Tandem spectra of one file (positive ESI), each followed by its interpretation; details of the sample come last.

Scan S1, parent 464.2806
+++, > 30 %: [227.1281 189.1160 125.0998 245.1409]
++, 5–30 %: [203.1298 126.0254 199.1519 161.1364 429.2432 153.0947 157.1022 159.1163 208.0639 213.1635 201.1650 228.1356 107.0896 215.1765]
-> Composition C26H42NO4S+; not identified further. This scan alone may not settle the call. Retention time: 5.2 min.
Assigned peaks: 429.2432 = C26H37O3S+ | 245.1409 = C15H19NO2+• | 227.1281 = C12H19O4+ | 213.1635 = C16H21+ | 208.0639 = C7H14NO4S+ | 203.1298 = C13H17NO+• | 201.1650 = C15H21+ | 199.1519 = C12H23S+ | 161.1364 = C9H21S+ | 159.1163 = C12H15+

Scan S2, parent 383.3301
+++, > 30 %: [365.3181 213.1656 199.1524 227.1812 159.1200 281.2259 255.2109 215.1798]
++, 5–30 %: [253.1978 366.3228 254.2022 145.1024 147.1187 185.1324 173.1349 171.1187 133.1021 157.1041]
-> Composition C27H43O+; not identified further. This scan alone may not settle the call. Retention time: 5.3 min.

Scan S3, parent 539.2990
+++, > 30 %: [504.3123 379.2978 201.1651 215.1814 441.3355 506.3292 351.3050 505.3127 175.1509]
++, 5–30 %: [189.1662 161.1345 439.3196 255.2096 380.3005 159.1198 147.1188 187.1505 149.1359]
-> C27H48NaO7S+; most likely C27H48O7S as [M+Na]+. No structure assigned. This scan alone may not settle the call. Retention time: 5.3 min.
Assigned peaks: 505.3127 = C27H46NaO7+ | 441.3355 = C27H46NaO3+ | 215.1814 = C13H27S+ | 189.1662 = C11H25S+ | 187.1505 = C11H23S+ | 175.1509 = C10H23S+ | 161.1345 = C9H21S+ | 159.1198 = C9H19S+ | 147.1188 = C8H19S+

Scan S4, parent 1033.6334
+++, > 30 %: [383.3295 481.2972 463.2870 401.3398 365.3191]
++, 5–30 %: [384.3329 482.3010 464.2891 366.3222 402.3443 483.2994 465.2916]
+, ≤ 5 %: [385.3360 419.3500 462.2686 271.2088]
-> Best ion formula, uncertain: C54H97O14S2+. Retention time: 5.4 min.
Assigned peaks: 401.3398 = C27H45O2+ | 383.3295 = C27H43O+ | 365.3191 = C27H41+

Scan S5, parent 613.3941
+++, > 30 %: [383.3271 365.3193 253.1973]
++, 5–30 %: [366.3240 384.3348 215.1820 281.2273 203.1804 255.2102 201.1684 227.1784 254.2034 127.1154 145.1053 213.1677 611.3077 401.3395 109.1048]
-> Best ion formula, uncertain: C33H57O10+. This scan alone may not settle the call. Retention time: 5.4 min.

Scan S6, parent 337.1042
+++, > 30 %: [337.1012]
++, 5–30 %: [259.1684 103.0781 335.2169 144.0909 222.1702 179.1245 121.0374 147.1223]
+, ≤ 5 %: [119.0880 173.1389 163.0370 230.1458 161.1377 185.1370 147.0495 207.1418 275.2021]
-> Best ion formula, uncertain: C18H18NaO5+. This scan alone may not settle the call. Retention time: 5.5 min.

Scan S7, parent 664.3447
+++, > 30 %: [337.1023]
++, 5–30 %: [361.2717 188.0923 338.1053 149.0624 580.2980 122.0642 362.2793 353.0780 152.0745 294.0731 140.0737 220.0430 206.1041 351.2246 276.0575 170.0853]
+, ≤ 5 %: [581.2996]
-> Best ion formula, uncertain: C31H55NO12P+. This scan alone may not settle the call. Retention time: 5.6 min.

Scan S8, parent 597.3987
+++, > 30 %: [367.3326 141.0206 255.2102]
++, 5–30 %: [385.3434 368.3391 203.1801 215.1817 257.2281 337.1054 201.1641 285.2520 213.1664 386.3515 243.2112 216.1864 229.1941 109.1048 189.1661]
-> C33H57O9+; most likely C33H56O9 as [M+H]+. No structure assigned. This scan alone may not settle the call. Retention time: 5.6 min.
Assigned peaks: 386.3515 = C27H46O+• | 385.3434 = C27H45O+ | 367.3326 = C27H43+ | 255.2102 = C19H27+ | 243.2112 = C18H27+ | 229.1941 = C17H25+ | 203.1801 = C15H23+ | 201.1641 = C15H21+

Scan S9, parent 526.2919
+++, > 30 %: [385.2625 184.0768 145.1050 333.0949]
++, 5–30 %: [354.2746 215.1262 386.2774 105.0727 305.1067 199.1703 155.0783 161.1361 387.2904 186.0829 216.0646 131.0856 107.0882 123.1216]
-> Best ion formula, uncertain: C27H45NO7P+. Retention time: 5.8 min.

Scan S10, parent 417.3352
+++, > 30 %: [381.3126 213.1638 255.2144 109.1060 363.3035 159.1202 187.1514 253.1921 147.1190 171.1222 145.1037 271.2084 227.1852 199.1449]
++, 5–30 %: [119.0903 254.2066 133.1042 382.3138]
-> Composition C27H45O3+; not identified further. This scan alone may not settle the call. Much of the strong signal is not assigned to this ion. Retention time: 5.8 min.

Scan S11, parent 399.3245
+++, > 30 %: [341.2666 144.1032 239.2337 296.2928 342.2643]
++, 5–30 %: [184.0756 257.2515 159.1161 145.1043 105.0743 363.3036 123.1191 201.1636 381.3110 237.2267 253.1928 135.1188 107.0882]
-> Best ion formula, uncertain: C27H43O2+. Much of the strong signal is not assigned to this ion. Retention time: 5.8 min.

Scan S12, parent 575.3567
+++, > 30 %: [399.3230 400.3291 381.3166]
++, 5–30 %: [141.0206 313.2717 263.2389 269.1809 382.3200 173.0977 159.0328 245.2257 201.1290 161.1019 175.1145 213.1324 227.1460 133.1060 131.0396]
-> Best ion formula, uncertain: C33H51O8+. Retention time: 6.0 min.
Assigned peaks: 399.3230 = C27H43O2+ | 381.3166 = C27H41O+ | 313.2717 = C19H37O3+ | 245.2257 = C18H29+

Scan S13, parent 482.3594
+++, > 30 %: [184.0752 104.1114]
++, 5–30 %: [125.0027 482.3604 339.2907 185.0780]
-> Composition C24H53NO6P+; not identified further. This scan alone may not settle the call. Retention time: 6.0 min.

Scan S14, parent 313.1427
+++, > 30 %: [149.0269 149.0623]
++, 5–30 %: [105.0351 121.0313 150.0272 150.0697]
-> C19H21O4+; most likely C19H20O4 as [M+H]+. No structure assigned. Much of the strong signal is not assigned to this ion. Retention time: 6.3 min.

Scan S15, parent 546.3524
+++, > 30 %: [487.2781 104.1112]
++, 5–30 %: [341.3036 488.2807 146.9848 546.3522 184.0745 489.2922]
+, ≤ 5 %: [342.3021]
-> A weak lead: LPC 18:0, C26H54NO7P, [M+Na]+. Retention time: 6.4 min.
Assigned peaks: 546.3522 = C26H54NNaO7P+ (precursor) | 489.2922 = C23H47NaO7P+ | 487.2781 = C23H45NaO7P+ | 342.3021 = C20H40NO3+ | 341.3036 = C21H41O3+ | 184.0745 = C12H10NO+ | 146.9848 = C4H4O4P+

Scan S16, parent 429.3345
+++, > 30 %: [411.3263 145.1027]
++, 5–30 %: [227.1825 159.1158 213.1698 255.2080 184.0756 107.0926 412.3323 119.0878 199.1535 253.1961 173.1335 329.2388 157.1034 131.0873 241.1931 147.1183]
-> Composition C28H45O3+; not identified further. This scan alone may not settle the call. Much of the strong signal is not assigned to this ion. Retention time: 6.5 min.

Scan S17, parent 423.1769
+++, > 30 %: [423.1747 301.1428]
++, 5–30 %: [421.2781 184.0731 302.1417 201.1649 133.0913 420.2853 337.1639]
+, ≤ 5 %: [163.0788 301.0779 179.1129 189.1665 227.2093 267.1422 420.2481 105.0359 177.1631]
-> Best ion formula, uncertain: C23H28NaO6+. This scan alone may not settle the call. Retention time: 6.5 min.
Assigned peaks: 423.1747 = C23H28NaO6+ (precursor) | 201.1649 = C15H21+ | 184.0731 = C9H12O4+• | 177.1631 = C13H21+

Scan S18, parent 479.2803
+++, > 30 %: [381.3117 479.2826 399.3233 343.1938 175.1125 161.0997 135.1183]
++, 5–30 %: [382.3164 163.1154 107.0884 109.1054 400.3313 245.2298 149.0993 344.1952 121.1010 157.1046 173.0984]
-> Best ion formula, uncertain: C27H43O5S+. Retention time: 6.6 min.
Candidates for C27H42O5S [M+H]+, with the chance of each: CC(CCCC(C)C1CCC2C3C=CC4=CC(=O)CCC4(C)C3CCC12C)COS(=O)(=O)O (in silico), p=0.11 | not listed, p=0.89
Assigned peaks: 479.2826 = C27H43O5S+ (precursor) | 399.3233 = C27H43O2+ | 381.3117 = C27H41O+ | 343.1938 = C18H31O4S+ | 245.2298 = C15H33S+ | 175.1125 = C12H15O+ | 173.0984 = C9H17OS+ | 163.1154 = C8H19OS+ | 161.0997 = C8H17OS+ | 157.1046 = C9H17S+ | 149.0993 = C7H17OS+ | 121.1010 = C9H13+

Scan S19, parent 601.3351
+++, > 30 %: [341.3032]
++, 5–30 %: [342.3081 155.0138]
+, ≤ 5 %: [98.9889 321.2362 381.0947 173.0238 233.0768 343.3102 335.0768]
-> Probably LPI 18:0, C27H53O12P, as [M+H]+. This scan alone may not settle the call. Retention time: 6.6 min.
Assigned peaks: 341.3032 = C21H41O3+

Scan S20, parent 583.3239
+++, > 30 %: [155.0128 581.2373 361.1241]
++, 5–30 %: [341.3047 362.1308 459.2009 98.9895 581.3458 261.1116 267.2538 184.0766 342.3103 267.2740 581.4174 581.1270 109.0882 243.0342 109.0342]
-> Probably LPI 18:0, C27H53O12P, as [M+H-H2O]+. This scan alone may not settle the call. Retention time: 6.6 min.
Assigned peaks: 459.2009 = C18H36O11P+ | 361.1241 = C12H26O10P+ | 341.3047 = C21H41O3+ | 261.1116 = C15H17O4+

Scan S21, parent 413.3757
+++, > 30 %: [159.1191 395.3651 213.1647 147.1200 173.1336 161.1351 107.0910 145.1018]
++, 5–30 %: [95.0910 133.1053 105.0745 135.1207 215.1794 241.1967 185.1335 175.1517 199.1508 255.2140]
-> Mass differences fit H2O to 395.3651. Low-mass fragments fit 145.1018 C11H13+. Retention time: 6.7 min.

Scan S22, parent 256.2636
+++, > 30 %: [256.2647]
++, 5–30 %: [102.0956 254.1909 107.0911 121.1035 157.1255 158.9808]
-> Composition C16H34NO+; not identified further. This scan alone may not settle the call. Retention time: 7.1 min.

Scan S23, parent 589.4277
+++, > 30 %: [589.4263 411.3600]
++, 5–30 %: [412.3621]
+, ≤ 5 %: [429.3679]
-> C30H62NaO9+; most likely C30H62O9 as [M+Na]+. No structure assigned. This ion alone may not settle the call. Retention time: 7.1 min.

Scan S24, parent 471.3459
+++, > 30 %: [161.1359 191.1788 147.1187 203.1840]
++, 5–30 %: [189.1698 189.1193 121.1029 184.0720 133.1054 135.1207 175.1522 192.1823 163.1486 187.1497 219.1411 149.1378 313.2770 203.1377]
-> Composition C30H47O4+; not identified further. Much of the strong signal is not assigned to this ion. Retention time: 7.3 min.

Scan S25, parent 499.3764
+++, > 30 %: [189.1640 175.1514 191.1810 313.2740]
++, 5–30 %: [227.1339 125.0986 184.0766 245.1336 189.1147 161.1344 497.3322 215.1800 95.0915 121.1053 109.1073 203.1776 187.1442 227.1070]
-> Best ion formula, uncertain: C32H51O4+. Much of the strong signal is not assigned to this ion. Retention time: 7.6 min.

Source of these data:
Source given for the study: animalia
Acquired on: maXis
Preparation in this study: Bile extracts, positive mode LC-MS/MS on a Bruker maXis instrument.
Material: bile
Method: positive mode LC-MS/MS, maXis
Dataset: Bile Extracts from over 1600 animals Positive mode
Tags: Bile Acids, Animals, Bile Salts
